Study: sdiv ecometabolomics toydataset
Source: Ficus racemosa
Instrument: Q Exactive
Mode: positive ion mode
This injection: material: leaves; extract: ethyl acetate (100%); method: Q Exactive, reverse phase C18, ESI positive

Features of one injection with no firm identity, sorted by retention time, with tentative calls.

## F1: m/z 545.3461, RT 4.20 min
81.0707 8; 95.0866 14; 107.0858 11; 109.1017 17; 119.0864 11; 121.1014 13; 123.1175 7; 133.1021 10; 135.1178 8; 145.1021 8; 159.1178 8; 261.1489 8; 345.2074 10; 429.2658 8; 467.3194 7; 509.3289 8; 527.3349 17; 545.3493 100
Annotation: Tentative composition C32H49O7+. This scan alone may not settle the call. (p = 0.84).
Peak assignments: 545.3493 = precursor; 509.3289 = C32H45O5+ loss of 2 H2O; 429.2658 = C26H37O5+; 345.2074 = C21H29O4+; 261.1489 = C16H21O3+; 159.1178 = C12H15+; 145.1021 = C11H13+; 135.1178 = C10H15+; 123.1175 = C9H15+; 119.0864 = C9H11+; 109.1017 = C8H13+; 107.0858 = C8H11+; 95.0866 = C7H11+; 81.0707 = C6H9+

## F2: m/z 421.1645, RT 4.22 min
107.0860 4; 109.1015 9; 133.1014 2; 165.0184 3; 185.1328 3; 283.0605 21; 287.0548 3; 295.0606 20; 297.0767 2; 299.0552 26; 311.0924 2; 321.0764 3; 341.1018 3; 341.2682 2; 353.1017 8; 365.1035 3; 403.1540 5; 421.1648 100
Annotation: Composition C25H25O6+; not identified further. (p = 0.96).
Peak assignments: 421.1648 = precursor; 365.1035 = C21H17O6+ loss of C4H8; 321.0764 = C19H13O5+; 311.0924 = C18H15O5+; 297.0767 = C17H13O5+; 295.0606 = C17H11O5+; 283.0605 = C16H11O5+; 185.1328 = C14H17+; 165.0184 = C8H5O4+; 109.1015 = C8H13+; 107.0860 = C8H11+

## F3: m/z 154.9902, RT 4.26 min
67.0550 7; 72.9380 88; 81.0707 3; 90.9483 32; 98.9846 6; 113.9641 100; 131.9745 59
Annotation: Likely inorganic or metal-containing ion. (p = 0.80)

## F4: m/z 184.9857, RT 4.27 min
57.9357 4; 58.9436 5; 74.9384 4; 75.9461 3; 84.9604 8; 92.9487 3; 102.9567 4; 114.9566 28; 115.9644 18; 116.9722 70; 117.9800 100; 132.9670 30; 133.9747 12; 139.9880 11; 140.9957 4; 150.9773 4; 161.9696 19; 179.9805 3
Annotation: Likely inorganic or metal-containing ion. (p = 0.80)

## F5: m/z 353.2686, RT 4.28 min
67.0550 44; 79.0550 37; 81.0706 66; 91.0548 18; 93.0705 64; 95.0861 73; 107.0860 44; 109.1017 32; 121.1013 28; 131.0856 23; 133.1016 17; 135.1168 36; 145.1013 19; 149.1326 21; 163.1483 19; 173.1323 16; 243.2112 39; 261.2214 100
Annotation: Composition C21H37O4+; not identified further. Class: Fatty Acyls. (p = 1.00).
Peak assignments: 243.2112 = C18H27+; 173.1323 = C13H17+; 163.1483 = C12H19+; 149.1326 = C11H17+; 145.1013 = C11H13+; 135.1168 = C10H15+; 131.0856 = C10H11+; 109.1017 = C8H13+; 107.0860 = C8H11+; 95.0861 = C7H11+; 93.0705 = C7H9+; 91.0548 = C7H7+; 81.0706 = C6H9+; 79.0550 = C6H7+; 67.0550 = C5H7+

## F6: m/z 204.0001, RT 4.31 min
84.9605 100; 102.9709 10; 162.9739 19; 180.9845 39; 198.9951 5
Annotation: Likely inorganic or metal-containing ion. (p = 0.80)

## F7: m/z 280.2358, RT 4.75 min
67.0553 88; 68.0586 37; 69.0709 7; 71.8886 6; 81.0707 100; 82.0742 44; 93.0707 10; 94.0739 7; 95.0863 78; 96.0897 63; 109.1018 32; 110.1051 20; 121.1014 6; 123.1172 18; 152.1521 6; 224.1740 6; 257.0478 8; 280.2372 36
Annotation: Composition C18H31O2+; not identified further. Class: Fatty Acyls. The selected precursor is its M+1 isotope peak. (p = 0.98)

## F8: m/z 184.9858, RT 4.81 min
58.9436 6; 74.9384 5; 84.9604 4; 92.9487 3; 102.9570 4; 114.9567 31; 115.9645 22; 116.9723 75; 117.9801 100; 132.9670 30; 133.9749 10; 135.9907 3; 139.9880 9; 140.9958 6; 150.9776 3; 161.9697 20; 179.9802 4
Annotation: Likely inorganic or metal-containing ion. (p = 0.80)

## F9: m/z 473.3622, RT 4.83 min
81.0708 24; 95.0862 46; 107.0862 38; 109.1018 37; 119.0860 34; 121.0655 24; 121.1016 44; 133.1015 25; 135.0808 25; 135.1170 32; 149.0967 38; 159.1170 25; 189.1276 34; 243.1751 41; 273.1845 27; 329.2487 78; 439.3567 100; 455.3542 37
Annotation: Ion C30H49O4+, likely [M+H]+ of C30H48O4; structure open. Class: Prenol lipids. (p = 0.80).
Peak assignments: 455.3542 = C30H47O3+ loss of H2O; 329.2487 = C22H33O2+; 243.1751 = C17H23O+; 189.1276 = C13H17O+; 159.1170 = C12H15+; 149.0967 = C10H13O+; 135.1170 = C10H15+; 135.0808 = C9H11O+; 121.0655 = C8H9O+; 119.0860 = C9H11+; 109.1018 = C8H13+; 107.0862 = C8H11+; 95.0862 = C7H11+; 81.0708 = C6H9+

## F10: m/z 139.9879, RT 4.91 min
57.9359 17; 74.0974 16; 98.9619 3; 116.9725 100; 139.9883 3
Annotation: Likely inorganic or metal-containing ion. This scan alone may not settle the call. (p = 0.78)

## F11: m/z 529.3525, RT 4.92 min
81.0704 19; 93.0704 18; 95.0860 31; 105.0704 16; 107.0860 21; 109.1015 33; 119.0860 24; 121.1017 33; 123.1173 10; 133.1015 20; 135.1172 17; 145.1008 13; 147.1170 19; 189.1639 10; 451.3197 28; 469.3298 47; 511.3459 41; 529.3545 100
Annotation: Composition C32H49O6+; not identified further. (p = 1.00).
Peak assignments: 529.3545 = precursor; 189.1639 = C14H21+; 147.1170 = C11H15+; 135.1172 = C10H15+; 123.1173 = C9H15+; 119.0860 = C9H11+; 109.1015 = C8H13+; 107.0860 = C8H11+; 105.0704 = C8H9+; 95.0860 = C7H11+; 93.0704 = C7H9+; 81.0704 = C6H9+

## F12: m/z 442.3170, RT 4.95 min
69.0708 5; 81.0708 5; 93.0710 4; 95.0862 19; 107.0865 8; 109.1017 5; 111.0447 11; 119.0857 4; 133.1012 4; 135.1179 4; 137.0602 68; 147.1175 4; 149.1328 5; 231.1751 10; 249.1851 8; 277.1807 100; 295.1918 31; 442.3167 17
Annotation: Ion C24H44NO6+, likely [M+NH4]+ of C24H40O6; structure open. This scan alone may not settle the call. (p = 0.86).
Peak assignments: 442.3167 = precursor; 295.1918 = C17H27O4+; 249.1851 = C16H25O2+; 231.1751 = C16H23O+; 149.1328 = C11H17+; 147.1175 = C11H15+; 137.0602 = C8H9O2+; 135.1179 = C10H15+; 111.0447 = C6H7O2+; 109.1017 = C8H13+; 107.0865 = C8H11+; 95.0862 = C7H11+; 81.0708 = C6H9+; 69.0708 = C5H9+

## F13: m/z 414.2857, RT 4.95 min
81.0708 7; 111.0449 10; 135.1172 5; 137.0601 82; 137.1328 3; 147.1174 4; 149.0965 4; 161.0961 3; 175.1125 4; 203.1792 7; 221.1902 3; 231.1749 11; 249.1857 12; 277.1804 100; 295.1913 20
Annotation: Tentative composition C22H40NO6+. This scan alone may not settle the call. (p = 0.76).
Peak assignments: 295.1913 = C17H27O4+; 249.1857 = C16H25O2+; 175.1125 = C12H15O+; 147.1174 = C11H15+; 137.0601 = C8H9O2+; 135.1172 = C10H15+; 111.0449 = C6H7O2+; 81.0708 = C6H9+

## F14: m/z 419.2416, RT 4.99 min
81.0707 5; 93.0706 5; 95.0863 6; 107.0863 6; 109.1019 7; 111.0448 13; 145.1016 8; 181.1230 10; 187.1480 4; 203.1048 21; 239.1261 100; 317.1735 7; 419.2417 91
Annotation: Ion C22H36NaO6+, likely [M+Na]+ of C22H36O6; structure open. This scan alone may not settle the call. (p = 0.81).
Peak assignments: 419.2417 = precursor; 317.1735 = C17H26NaO4+; 239.1261 = C11H20NaO4+; 203.1048 = C11H16NaO2+; 187.1480 = C14H19+; 181.1230 = C11H17O2+; 145.1016 = C11H13+; 111.0448 = C6H7O2+; 109.1019 = C8H13+; 107.0863 = C8H11+; 95.0863 = C7H11+; 93.0706 = C7H9+; 81.0707 = C6H9+

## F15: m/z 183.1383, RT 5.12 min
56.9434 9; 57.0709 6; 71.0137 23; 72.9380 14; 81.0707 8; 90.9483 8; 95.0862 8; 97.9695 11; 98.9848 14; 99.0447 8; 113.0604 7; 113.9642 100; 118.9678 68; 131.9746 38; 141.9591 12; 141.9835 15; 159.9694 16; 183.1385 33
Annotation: Ion C11H19O2+, likely [M+H]+ of C11H18O2; structure open. Some main peaks are unassigned, so the spectrum may be mixed.
